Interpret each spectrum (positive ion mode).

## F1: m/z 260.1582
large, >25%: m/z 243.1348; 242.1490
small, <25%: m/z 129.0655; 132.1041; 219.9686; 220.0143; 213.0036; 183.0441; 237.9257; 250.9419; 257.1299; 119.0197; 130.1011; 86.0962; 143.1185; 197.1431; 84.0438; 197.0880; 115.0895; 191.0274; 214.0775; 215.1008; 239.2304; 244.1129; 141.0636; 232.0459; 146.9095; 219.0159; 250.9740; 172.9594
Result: Mass differences fit H2O to 242.1490. Low-mass fragments fit 129.0655 C5H9N2O2+, 86.0962 C5H12N+. Observed at 38 s.

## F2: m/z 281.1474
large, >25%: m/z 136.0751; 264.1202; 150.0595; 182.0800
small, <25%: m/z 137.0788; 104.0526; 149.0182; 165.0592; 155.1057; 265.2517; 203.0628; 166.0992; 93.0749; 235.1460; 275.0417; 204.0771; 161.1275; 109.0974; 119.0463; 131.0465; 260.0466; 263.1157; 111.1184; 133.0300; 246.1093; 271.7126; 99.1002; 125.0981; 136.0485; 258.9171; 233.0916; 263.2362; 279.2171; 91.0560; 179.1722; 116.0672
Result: Ion formula C14H21N2O4+; adduct and structure open. This scan alone may not settle the call. Observed at 39 s.

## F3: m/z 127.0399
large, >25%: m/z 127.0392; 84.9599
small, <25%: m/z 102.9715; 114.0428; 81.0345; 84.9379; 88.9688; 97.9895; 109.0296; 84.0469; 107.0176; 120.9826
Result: Tentative composition C6H7O3+. This scan alone may not settle the call. Observed at 41 s.

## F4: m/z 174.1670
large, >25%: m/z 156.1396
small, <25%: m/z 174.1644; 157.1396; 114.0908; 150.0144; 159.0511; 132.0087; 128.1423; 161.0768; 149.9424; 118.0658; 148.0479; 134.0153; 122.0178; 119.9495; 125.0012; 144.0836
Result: Mass differences fit NH3 to 157.1396. Observed at 43 s.

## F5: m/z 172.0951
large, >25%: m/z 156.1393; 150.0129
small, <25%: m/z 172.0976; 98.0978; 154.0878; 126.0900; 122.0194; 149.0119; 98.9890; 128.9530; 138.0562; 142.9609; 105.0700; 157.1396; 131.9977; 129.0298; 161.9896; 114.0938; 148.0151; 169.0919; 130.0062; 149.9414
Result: Mass differences fit CH2O2 to 126.0900. Observed at 44 s.

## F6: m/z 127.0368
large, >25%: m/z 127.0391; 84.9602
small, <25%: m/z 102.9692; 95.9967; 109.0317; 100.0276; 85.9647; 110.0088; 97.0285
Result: Tentative composition C6H7O3+. Observed at 45 s.

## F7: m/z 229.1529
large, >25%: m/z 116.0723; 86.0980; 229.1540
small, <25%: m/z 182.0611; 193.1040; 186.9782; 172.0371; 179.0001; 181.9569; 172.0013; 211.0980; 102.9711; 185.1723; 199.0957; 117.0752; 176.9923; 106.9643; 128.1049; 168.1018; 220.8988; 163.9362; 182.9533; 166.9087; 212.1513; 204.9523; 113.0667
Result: Tentative composition C11H21N2O3+. This scan alone may not settle the call. Much of the strong signal is not assigned to this ion. Observed at 59 s.

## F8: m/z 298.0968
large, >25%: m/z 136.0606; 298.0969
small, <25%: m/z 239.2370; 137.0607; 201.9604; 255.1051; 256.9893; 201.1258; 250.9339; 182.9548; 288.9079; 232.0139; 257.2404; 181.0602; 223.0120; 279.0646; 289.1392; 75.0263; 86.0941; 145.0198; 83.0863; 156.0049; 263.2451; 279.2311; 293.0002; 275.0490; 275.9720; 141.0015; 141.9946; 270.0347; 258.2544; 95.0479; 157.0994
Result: Ion C11H16N5O3S+, likely [M+H]+ of C11H15N5O3S; structure open. Observed at 63 s.
Assigned peaks: 298.0969: precursor | 181.0602: C8H9N2O3+ (loss of C3H7N3S) | 141.0015: C6H5O2S+ (loss of C5H11N5O) | 137.0607: C8H9O2+ (loss of C3H7N5OS) | 136.0606: C5H6N5+ (loss of C6H10O3S) | 83.0863: C6H11+ | 75.0263: C3H7S+
Possible structures for C11H15N5O3S [M+H]+ (probability): 5'-methylthioadenosine, CSCC1OC(n2cnc3c(N)ncnc32)C(O)C1O (0.26) | CSC1C(O)C(CO)OC1n1cnc2c(N)ncnc21 (0.05) | not listed (0.69)

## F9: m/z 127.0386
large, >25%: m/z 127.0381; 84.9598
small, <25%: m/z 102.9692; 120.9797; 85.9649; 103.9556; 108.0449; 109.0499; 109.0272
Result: Tentative composition C6H7O3+. This scan alone may not settle the call. Much of the strong signal is not assigned to this ion. Observed at 66 s.

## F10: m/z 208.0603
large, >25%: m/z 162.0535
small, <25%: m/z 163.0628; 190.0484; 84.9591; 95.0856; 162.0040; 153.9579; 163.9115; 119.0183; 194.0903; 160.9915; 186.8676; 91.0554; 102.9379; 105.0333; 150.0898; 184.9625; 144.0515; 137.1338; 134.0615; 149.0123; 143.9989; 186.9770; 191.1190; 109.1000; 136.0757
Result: Ion formula C10H10NO4+; adduct and structure open. This scan alone may not settle the call. Observed at 91 s.

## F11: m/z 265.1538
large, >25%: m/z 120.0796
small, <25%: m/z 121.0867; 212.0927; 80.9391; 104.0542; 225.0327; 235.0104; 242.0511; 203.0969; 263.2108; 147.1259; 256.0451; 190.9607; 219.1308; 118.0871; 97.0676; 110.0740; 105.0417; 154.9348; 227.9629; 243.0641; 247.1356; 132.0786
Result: Ion C14H21N2O3+, likely [M+H]+ of C14H20N2O3; structure open. Observed at 96 s.
Assigned peaks: 121.0867: C5H13O3+ (loss of C9H8N2) | 120.0796: C8H10N+ (loss of C6H11NO3) | 118.0871: C5H12NO2+ (loss of C9H9NO)
Possible structures for C14H20N2O3 [M+H]+ (probability): Phenylalanylvaline, CC(C)C(NC(=O)C(N)Cc1ccccc1)C(=O)O (0.13) | not listed (0.87)

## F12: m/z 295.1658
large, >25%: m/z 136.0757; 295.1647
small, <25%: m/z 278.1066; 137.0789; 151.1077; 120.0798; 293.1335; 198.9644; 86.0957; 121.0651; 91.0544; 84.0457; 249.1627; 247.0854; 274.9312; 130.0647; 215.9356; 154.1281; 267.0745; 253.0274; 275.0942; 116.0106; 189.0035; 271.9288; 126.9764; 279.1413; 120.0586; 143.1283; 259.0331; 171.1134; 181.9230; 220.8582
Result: Tentatively H-Tyr-Leu-OH, CC(C)CC(NC(=O)C(N)Cc1ccc(O)cc1)C(=O)O or a related isomer (C15H22N2O4, [M+H]+). Observed at 112 s.
Assigned peaks: 295.1647: precursor | 171.1134: C8H15N2O2+ (loss of C7H8O2) | 151.1077: C5H15N2O3+ (loss of C10H8O) | 136.0757: C8H10NO+ (loss of C7H13NO3) | 130.0647: C9H8N+ (loss of C6H15NO4) | 121.0651: C8H9O+ (loss of C7H14N2O3) | 120.0798: C8H10N+ (loss of C7H13NO4) | 91.0544: C7H7+ | 86.0957: C5H12N+ | 84.0457: C4H6NO+
Possible structures for C15H22N2O4 [M+H]+ (probability): H-Tyr-Leu-OH, CC(C)CC(NC(=O)C(N)Cc1ccc(O)cc1)C(=O)O (0.20) | H-Tyr-Ile-OH, CCC(C)C(NC(=O)C(N)Cc1ccc(O)cc1)C(=O)O (0.05) | CCCCC(NC(=O)C(N)Cc1ccc(O)cc1)C(=O)O (0.04) | not listed (0.71)

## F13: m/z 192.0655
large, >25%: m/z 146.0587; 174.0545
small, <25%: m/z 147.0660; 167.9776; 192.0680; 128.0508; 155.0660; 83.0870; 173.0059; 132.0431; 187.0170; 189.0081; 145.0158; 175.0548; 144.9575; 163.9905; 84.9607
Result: Ion formula C10H10NO3+; adduct and structure open. This scan alone may not settle the call. Observed at 130 s.

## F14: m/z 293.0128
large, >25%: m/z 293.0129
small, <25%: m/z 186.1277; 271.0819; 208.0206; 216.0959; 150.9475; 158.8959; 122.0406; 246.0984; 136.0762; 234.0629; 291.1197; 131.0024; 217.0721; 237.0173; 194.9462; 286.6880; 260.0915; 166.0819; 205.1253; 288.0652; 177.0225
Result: Tentative composition C9H10N4NaO2S2+. This scan alone may not settle the call. Observed at 132 s.

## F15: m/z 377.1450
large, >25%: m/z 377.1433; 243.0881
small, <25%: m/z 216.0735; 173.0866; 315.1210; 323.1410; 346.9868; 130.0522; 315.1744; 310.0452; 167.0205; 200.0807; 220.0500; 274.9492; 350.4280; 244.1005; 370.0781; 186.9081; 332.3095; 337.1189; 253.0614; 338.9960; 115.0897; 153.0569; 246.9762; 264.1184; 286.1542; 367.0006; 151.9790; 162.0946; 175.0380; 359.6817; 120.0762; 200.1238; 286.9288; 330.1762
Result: [M+H]+ of C17H20N4O6; best candidate, uncertain: Riboflavin, Cc1cc2nc3c(=O)[nH]c(=O)nc-3n(CC(O)C(O)C(O)CO)c2cc1C. Observed at 138 s.
Assigned peaks: 377.1433: precursor | 286.1542: C16H20N3O2+ (loss of CHNO4) | 253.0614: C14H9N2O3+ (loss of C3H12N2O3) | 200.0807: C11H10N3O+ (loss of C6H11NO5) | 167.0205: C5H3N4O3+ | 120.0762: C3H10N3O2+
Possible structures for C17H20N4O6 [M+H]+ (probability): Riboflavin, Cc1cc2nc3c(=O)[nH]c(=O)nc-3n(CC(O)C(O)C(O)CO)c2cc1C (0.56) | Cc1ccc2c(nc3c(=O)[nH]c(=O)nc-3n2CC(O)C(O)C(O)CO)c1C (0.05) | not listed (0.39)

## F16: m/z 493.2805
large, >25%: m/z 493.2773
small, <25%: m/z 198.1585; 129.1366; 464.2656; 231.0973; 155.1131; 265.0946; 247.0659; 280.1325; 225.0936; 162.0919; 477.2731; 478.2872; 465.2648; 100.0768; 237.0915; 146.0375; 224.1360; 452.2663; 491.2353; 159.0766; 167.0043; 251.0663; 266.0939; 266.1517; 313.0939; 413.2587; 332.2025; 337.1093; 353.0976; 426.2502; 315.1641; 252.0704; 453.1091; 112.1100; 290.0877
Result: Ion formula C28H37N4O4+; adduct and structure open. This scan alone may not settle the call. Observed at 147 s.

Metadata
Organism or sample type: Homo sapiens
MS platform: impact
Preparation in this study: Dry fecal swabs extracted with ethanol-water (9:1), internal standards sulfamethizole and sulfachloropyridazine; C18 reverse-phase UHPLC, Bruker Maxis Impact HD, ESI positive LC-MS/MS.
Clinical group: healthy
Method: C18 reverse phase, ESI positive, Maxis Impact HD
Material: feces
Extract: ethanol-water (9:1)
Time: day 0
Dataset: Malawi Legume Study
Accession: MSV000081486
